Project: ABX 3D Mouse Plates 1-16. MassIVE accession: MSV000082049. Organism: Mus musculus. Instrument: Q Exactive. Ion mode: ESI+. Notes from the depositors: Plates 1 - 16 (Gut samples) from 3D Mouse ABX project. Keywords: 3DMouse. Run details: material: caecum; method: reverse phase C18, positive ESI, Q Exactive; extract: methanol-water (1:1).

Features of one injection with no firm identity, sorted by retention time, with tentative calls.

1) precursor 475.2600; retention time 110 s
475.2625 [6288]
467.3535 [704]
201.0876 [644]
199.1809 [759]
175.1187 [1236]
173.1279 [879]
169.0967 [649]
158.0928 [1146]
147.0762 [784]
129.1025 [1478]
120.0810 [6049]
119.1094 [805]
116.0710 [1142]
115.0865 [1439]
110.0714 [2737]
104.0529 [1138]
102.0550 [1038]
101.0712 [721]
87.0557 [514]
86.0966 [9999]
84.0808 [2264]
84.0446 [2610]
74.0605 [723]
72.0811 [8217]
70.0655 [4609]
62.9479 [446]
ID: Low-mass fragments fit 120.0810 C8H10N+, 86.0966 C5H12N+, 72.0811 C4H10N+.

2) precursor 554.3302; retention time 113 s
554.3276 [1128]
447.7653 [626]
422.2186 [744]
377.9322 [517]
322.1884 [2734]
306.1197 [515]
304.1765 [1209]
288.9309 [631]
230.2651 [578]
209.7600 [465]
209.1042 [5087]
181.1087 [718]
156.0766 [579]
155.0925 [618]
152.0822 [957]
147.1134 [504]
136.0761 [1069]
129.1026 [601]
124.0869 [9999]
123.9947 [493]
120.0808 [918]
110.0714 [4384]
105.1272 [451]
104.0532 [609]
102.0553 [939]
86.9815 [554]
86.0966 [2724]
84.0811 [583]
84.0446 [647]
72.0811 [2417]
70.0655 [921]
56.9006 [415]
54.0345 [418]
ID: Ion C25H44N7O7+, likely [M+H]+ of C25H43N7O7; structure open. (p = 0.74)

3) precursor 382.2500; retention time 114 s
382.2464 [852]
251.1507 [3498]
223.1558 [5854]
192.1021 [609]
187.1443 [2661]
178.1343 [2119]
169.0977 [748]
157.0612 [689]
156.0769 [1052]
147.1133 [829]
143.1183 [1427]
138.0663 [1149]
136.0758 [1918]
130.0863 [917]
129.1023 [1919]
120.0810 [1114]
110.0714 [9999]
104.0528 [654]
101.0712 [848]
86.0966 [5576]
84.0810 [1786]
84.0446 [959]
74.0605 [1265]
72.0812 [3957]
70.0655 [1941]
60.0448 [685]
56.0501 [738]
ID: Low-mass fragments fit 110.0714 C5H8N3+, 86.0966 C5H12N+, 72.0812 C4H10N+.

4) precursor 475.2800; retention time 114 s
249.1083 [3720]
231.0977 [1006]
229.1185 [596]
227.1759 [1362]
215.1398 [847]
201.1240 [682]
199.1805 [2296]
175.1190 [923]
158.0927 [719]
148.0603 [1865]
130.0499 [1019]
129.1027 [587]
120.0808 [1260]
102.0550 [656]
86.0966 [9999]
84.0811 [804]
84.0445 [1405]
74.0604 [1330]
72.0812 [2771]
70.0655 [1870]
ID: Low-mass fragments fit 86.0966 C5H12N+, 72.0812 C4H10N+, 70.0655 C4H8N+. Formula candidates: C26H39N2O6+ (score 0.63, explains 93%).

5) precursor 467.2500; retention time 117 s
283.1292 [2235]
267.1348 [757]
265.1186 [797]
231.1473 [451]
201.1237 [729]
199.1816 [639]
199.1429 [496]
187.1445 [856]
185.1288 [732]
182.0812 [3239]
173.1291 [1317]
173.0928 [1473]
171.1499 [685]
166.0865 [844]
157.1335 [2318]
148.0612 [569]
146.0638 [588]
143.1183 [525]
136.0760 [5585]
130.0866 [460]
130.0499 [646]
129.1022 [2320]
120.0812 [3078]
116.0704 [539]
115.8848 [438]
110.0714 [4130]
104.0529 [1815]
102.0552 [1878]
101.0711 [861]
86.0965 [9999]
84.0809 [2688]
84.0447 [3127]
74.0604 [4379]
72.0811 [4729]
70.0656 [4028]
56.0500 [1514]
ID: Ion formula probably C22H35N4O7+. (p = 0.56)

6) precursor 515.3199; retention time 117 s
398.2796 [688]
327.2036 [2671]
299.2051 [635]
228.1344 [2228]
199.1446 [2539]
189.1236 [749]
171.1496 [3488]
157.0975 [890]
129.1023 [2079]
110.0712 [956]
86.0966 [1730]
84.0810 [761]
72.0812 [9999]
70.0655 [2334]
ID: Fragments: 327.2036 C15H27N4O4+, 199.1446 C10H19N2O2+, 171.1496 C9H19N2O+, 72.0812 C4H10N+. Ion C23H43N6O7+, likely [M+H]+ of C23H42N6O7; structure open. Likely class: Carboxylic acids and derivatives. (p = 0.82).
Structure candidates for C23H42N6O7 [M+H]+, most likely first: CC(NC(=O)C(NC(=O)C(C)NC(=O)CNC(=O)C(NC(=O)C(N)C(C)C)C(C)C)C(C)C)C(=O)O (in silico) (0.13); something else (0.87)

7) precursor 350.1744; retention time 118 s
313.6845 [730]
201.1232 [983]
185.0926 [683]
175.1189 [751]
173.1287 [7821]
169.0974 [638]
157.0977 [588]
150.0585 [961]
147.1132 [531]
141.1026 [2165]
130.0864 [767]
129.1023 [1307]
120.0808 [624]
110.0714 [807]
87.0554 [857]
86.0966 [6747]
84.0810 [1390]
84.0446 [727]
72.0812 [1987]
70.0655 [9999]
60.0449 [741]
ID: Peaks explained: 173.1287 C8H17N2O2+, 141.1026 C7H13N2O+, 86.0966 C5H12N+, 70.0655 C4H8N+. Ion C14H28N3O5S+, likely [M+H]+ of C14H27N3O5S; structure open. Likely class: Carboxylic acids and derivatives. (p = 0.98).
Structure candidates for C14H27N3O5S [M+H]+, most likely first: Ser-Ile-Met, CCC(C)C(NC(=O)C(N)CO)C(=O)NC(CCSC)C(=O)O (0.30); Ser-Leu-Met, CSCCC(NC(=O)C(CC(C)C)NC(=O)C(N)CO)C(=O)O (0.16); something else (0.54)

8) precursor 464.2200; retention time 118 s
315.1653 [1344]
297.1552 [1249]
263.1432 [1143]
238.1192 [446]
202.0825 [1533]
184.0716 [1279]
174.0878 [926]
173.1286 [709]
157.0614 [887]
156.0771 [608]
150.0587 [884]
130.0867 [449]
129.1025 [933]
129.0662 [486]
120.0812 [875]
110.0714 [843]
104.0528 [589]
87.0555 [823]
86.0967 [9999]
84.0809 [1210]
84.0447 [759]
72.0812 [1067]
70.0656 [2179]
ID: Fragments: 202.0825 C7H12N3O4+, 86.0967 C5H12N+, 70.0656 C4H8N+. Ion C18H34N5O7S+, likely [M+H]+ of C18H33N5O7S; structure open. Likely class: Polypeptides. (p = 0.84).
Structure candidates for C18H33N5O7S [M+H]+, most likely first: CCC(C)C(NC(=O)C(CO)NC(=O)C(N)CC(N)=O)C(=O)NC(CCSC)C(=O)O (in silico) (0.10); CSCCC(NC(=O)C(CC(C)C)NC(=O)C(CO)NC(=O)C(N)CC(N)=O)C(=O)O (in silico) (0.06); something else (0.84)

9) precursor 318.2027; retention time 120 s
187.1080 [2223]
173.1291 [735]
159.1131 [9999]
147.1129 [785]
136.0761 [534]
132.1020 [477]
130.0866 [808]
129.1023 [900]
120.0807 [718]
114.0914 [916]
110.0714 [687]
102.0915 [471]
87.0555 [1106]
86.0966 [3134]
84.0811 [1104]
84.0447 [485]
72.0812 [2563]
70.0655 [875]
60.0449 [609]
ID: [M+H]+ of C14H27N3O5; a weak lead is Ser-Val-Leu, CC(C)CC(NC(=O)C(NC(=O)C(N)CO)C(C)C)C(=O)O or something close to it. Likely class: Carboxylic acids and derivatives. (p = 0.51).
Structure candidates for C14H27N3O5 [M+H]+, most likely first: Ser-Val-Ile, CCC(C)C(NC(=O)C(NC(=O)C(N)CO)C(C)C)C(=O)O (0.20); Ser-Val-Leu, CC(C)CC(NC(=O)C(NC(=O)C(N)CO)C(C)C)C(=O)O (0.15); Ser-Leu-Val, CC(C)CC(NC(=O)C(N)CO)C(=O)NC(C(=O)O)C(C)C (0.07); something else (0.58)

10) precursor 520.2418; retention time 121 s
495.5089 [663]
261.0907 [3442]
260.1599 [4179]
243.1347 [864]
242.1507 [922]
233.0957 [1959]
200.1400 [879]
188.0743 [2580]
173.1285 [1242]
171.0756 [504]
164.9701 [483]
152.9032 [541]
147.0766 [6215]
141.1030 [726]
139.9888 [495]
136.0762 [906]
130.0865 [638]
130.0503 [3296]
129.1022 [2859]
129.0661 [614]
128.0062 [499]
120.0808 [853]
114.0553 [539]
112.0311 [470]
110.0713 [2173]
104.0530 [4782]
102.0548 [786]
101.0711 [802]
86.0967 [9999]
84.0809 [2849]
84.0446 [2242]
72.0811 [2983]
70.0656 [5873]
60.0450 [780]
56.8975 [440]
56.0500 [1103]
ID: Ion C21H38N5O8S+, likely [M+H]+ of C21H37N5O8S; structure open. (p = 0.80)

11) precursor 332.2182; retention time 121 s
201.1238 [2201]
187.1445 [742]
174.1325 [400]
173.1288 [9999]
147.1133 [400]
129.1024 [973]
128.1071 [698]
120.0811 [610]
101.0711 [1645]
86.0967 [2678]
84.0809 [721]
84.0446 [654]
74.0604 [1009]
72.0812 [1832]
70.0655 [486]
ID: Ion C15H30N3O5+, likely [M+H]+ of C15H29N3O5; structure open. (p = 0.97).
Structure candidates for C15H29N3O5 [M+H]+, most likely first: Thr-Val-Leu, CC(C)CC(NC(=O)C(NC(=O)C(N)C(C)O)C(C)C)C(=O)O (0.20); Thr-Val-Ile, CCC(C)C(NC(=O)C(NC(=O)C(N)C(C)O)C(C)C)C(=O)O (0.14); something else (0.66)

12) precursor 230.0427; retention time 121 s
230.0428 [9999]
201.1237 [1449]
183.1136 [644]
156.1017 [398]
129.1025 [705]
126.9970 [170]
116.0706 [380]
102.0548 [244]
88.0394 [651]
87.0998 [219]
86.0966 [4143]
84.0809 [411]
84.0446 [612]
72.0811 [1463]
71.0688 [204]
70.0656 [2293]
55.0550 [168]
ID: Low-mass fragments fit 88.0394 C3H6NO2+, 72.0811 C4H10N+, 70.0656 C4H8N+. Formula candidates: C5H13NO7P+ (score 0.38, explains 59%).

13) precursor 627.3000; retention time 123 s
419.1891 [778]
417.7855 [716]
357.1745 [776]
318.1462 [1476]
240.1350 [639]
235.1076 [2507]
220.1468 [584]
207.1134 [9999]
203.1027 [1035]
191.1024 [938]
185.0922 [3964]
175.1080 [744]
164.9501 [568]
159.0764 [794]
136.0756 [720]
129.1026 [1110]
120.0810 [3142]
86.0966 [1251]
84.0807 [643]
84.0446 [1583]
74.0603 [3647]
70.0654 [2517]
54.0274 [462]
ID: Low-mass fragments fit 120.0810 C8H10N+, 74.0603 C3H8NO+, 70.0654 C4H8N+.

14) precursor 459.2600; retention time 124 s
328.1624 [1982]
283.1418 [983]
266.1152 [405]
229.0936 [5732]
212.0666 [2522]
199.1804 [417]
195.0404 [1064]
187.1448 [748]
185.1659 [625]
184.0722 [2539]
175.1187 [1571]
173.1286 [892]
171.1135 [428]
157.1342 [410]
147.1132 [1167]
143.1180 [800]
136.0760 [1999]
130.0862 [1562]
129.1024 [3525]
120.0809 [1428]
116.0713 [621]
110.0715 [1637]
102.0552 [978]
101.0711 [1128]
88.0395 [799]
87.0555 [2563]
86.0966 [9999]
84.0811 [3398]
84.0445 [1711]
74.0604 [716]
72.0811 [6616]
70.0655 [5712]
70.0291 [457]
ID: Ion formula probably C24H35N4O5+. The call may need more than this one scan. (p = 0.76).
Structure candidates for C24H34N4O5 [M+H]+, most likely first: CC(C)C(N)C(=O)N1CCCC1C(=O)N1CCCC1C(=O)NC(Cc1ccccc1)C(=O)O (in silico) (0.16); something else (0.84)

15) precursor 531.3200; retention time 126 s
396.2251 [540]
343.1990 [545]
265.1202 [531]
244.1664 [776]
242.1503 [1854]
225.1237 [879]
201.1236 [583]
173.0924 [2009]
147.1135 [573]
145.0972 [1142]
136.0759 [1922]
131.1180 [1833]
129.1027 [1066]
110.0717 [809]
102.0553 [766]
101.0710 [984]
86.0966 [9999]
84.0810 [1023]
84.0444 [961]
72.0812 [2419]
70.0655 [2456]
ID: Low-mass fragments fit 86.0966 C5H12N+, 72.0812 C4H10N+, 70.0655 C4H8N+.

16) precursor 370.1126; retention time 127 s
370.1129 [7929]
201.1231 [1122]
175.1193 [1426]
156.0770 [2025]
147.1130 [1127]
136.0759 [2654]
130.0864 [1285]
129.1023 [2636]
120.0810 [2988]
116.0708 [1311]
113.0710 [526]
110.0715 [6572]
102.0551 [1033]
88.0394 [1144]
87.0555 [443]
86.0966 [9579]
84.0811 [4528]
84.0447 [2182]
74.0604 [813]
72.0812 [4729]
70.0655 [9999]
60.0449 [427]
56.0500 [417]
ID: Low-mass fragments fit 110.0715 C5H8N3+, 86.0966 C5H12N+, 70.0655 C4H8N+.
